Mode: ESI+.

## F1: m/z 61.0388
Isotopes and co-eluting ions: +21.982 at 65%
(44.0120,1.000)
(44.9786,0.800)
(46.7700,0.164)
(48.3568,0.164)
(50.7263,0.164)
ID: The ion is CH5N2O+. Some main peaks are unassigned, so the spectrum may be mixed. Elutes at 25.6 min. Collision energy 20.

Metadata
Source: Homo sapiens
Acquired on: Bruker TIMS tof MS
Extract: untreated raw urine
Material: urine
Sample: sample source: Urine; factor: Metabolite peak Area; chromatography: Reversed phase; Bruker Intensity Solo 1.8 C18-2 (2.1 × 100 mm 1.8 μm 90 Å)
Project: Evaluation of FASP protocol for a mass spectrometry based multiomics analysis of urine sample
